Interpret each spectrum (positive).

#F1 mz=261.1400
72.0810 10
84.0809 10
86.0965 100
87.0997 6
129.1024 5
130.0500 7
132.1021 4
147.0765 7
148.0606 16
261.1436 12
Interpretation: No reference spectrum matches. Candidate ion formulas, none certain: C18H17N2+ (score 0.11, explains 35%). By mass alone: 129.1024 C6H13N2O+, 86.0965 C5H12N+, 84.0809 C5H10N+, 72.0810 C4H10N+. Often a marker: 86.0965 (leucine or isoleucine immonium); isomers are possible. RT = 28 s

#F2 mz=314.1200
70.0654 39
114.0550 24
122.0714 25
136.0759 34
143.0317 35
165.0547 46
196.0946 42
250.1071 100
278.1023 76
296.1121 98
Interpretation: Ion formula probably C12H21NNaO7+. This ion alone may not settle the call. Estimated probability 0.66. RT = 27 s.
Annotated peaks: 70.0654 C4H8N+ | 114.0550 C5H8NO2+ | 136.0759 C8H10NO+ | 143.0317 C4H8NaO4+ | 165.0547 C9H9O3+ | 196.0946 C8H15NNaO3+ | 296.1121 C12H19NNaO6+

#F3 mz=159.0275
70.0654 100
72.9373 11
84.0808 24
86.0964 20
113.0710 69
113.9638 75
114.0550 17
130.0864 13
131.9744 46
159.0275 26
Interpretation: Ion formula probably C5H4N4NaO+. This ion alone may not settle the call. Much of the strong signal is not assigned to this ion. RT = 25 s

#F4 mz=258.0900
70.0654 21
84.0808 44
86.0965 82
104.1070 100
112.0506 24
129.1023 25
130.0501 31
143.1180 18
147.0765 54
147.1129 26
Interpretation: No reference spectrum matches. Candidate ion formulas, none certain: C10H16N3O3S+ (score 0.19, explains 94%). By mass alone: 147.0765 C5H11N2O3+, 143.1180 C7H15N2O+, 130.0501 C5H8NO3+, 112.0506 C4H6N3O+, 104.1070 C5H14NO+, 86.0965 C5H12N+, 84.0808 C5H10N+, 70.0654 C4H8N+. Often a marker: 104.1070 (choline), 84.0808 (lysine or pipecolate immonium), 70.0654 (proline immonium); isomers are possible. RT = 26 s

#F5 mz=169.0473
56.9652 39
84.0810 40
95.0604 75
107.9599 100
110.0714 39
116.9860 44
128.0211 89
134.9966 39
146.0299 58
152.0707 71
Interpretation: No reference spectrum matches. No confident formula. By mass alone: 95.0604 C5H7N2+. RT = 23 s

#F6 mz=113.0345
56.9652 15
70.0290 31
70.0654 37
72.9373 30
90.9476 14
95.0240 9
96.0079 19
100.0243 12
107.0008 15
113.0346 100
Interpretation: Likely formula C4H4N2O2 ([M+H]+, ion C4H5N2O2+). RT = 22 s

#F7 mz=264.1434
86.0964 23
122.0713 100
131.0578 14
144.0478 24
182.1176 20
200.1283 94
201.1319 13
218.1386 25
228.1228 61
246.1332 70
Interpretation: Likely formula C11H21NO6 ([M+H]+, ion C11H22NO6+). Class: Carboxylic acids and derivatives. Estimated probability 0.98. RT = 25 s.
Structure candidates for C11H21NO6 [M+H]+, most likely first: 0.19 CC(C)CC(NCC(=O)C(O)C(O)CO)C(=O)O | 0.06 CC(C)CC(NCC1(O)OCC(O)C1O)C(=O)O (in silico) | 0.75 other
Annotated peaks: 86.0964 C5H12N+ | 182.1176 C10H16NO2+ | 200.1283 C10H18NO3+ | 218.1386 C10H20NO4+ | 228.1228 C11H18NO4+ | 246.1332 C11H20NO5+

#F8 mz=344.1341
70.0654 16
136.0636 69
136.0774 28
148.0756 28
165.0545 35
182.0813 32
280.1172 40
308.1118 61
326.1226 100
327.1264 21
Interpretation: Likely N-Fructosyl tyrosine, O=C(O)C(Cc1ccc(O)cc1)NCC1(O)OC(CO)C(O)C1O or a close isomer (C15H21NO8, [M+H]+). Class: Carboxylic acids and derivatives. Estimated probability 0.88. RT = 26 s.
Structure candidates for C15H21NO8 [M+H]+, most likely first: 0.27 N-Fructosyl tyrosine, O=C(O)C(Cc1ccc(O)cc1)NCC1(O)OC(CO)C(O)C1O | 0.15 N-(1-deoxy-fructopyranos-1-yl)-tyrosine betaine, O=C(O)C(Cc1ccc(O)cc1)NCC1(O)OCC(O)C(O)C1O | 0.03 O=C(O)C(Cc1ccc(O)cc1)NCC(=O)C(O)C(O)C(O)CO | 0.55 other
Annotated peaks: 70.0654 C4H8N+ | 148.0756 C9H10NO+ | 165.0545 C9H9O3+ | 182.0813 C9H12NO3+ | 280.1172 C14H18NO5+ | 308.1118 C15H18NO6+ | 326.1226 C15H20NO7+

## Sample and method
Organism or sample type: Mus musculus
Instrument: Q Exactive
Preparation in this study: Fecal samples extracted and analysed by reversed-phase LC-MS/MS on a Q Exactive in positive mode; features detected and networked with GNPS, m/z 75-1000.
Run details: genotype: Ldlr knockout; medium: high-fat diet; time: age 13.5 weeks; method: RPLC positive mode Q Exactive; treatment: intermittent hypoxia and hypercapnia; health: obstructive sleep apnea model; material: feces
Study: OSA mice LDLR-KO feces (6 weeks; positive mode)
